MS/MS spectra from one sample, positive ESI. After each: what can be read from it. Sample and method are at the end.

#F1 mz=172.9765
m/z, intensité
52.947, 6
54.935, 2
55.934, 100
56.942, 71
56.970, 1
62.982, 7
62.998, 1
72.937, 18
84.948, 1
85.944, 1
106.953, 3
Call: Reads as inorganic or metal-containing ion. (p = 0.80). Elutes at 252 s.

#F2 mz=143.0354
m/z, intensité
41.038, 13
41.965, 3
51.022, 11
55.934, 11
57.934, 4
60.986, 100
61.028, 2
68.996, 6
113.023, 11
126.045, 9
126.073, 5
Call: Small ions: 51.022 C4H3+, 41.038 C3H5+. Elutes at 253 s.

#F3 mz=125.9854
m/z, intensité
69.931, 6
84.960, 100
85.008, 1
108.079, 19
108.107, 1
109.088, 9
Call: Reads as inorganic or metal-containing ion. (p = 0.80). Elutes at 253 s.

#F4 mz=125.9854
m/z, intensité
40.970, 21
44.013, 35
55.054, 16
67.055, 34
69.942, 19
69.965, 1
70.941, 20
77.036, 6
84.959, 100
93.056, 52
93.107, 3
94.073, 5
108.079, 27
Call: Reads as inorganic or metal-containing ion. This scan alone may not settle the call. (p = 0.76). Elutes at 254 s.

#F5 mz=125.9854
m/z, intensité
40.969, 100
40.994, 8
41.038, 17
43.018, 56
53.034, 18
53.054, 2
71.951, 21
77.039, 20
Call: Reads as inorganic or metal-containing ion. This scan alone may not settle the call. (p = 0.71). Elutes at 254 s.

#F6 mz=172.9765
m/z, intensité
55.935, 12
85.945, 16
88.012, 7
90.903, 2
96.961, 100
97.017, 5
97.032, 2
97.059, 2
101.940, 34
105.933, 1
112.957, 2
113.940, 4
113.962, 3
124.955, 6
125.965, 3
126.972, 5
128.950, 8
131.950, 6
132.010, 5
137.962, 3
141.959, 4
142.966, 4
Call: Reads as inorganic or metal-containing ion. (p = 0.80). Elutes at 255 s.

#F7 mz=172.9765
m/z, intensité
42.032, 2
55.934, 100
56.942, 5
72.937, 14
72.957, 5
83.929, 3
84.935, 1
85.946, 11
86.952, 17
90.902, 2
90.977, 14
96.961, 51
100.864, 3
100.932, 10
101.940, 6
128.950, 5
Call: Reads as inorganic or metal-containing ion. (p = 0.80). Elutes at 255 s.

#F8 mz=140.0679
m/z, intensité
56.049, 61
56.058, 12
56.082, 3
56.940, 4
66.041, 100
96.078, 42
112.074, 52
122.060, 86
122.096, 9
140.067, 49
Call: Ion formula probably C5H11NNaO2+. This scan alone may not settle the call. Elutes at 255 s.

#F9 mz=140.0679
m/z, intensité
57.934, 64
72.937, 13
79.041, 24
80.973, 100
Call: Ion formula probably C5H11NNaO2+. This scan alone may not settle the call. Some main peaks are unassigned, so the spectrum may be mixed. Elutes at 255 s.

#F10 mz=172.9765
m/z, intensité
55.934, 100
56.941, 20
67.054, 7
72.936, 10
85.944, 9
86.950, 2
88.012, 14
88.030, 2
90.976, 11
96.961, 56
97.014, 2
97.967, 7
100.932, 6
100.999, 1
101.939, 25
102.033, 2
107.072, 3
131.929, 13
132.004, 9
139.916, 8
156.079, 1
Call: Reads as inorganic or metal-containing ion. (p = 0.80). Elutes at 256 s.

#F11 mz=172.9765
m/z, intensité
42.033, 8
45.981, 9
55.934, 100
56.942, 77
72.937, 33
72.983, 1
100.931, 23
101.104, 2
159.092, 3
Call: Reads as inorganic or metal-containing ion. (p = 0.80). Elutes at 256 s.

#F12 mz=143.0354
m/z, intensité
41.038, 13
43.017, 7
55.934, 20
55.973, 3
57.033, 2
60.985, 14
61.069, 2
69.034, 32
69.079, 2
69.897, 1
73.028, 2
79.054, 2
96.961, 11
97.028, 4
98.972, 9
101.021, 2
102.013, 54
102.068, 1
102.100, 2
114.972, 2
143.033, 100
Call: Losses from the precursor: C2H2O3 to 69.034. Small ions: 97.028 C5H5O2+, 41.038 C3H5+. Elutes at 257 s.

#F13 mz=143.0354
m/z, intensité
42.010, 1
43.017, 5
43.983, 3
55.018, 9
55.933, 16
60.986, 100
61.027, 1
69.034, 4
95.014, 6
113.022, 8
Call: Small ions: 55.018 C3H3O+. Elutes at 257 s.

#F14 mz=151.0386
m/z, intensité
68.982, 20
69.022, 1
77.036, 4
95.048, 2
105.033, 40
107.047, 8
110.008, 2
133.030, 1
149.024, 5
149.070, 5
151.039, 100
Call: Ion formula probably C8H7O3+. This spectrum alone may not be enough to confirm it. Elutes at 257 s.

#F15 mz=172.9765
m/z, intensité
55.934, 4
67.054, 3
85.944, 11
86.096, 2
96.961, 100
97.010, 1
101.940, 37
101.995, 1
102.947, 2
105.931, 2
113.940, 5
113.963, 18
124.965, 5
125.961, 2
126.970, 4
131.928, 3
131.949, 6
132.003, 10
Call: Reads as inorganic or metal-containing ion. (p = 0.80). Elutes at 258 s.

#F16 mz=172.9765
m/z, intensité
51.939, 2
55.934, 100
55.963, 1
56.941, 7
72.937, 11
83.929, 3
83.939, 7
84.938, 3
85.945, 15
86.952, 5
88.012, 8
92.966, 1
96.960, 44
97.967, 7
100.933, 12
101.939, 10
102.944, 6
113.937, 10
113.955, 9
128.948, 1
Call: Reads as inorganic or metal-containing ion. (p = 0.80). Elutes at 258 s.

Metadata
Source: Aspergillus section Flavi
Acquired on: Agilent Quadrupole Time-of-Flight LC/MS
Material: agar culture plugs
Extract: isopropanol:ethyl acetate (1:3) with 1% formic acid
Medium: Czapek yeast agar (CYA)
Time: 7 days
Data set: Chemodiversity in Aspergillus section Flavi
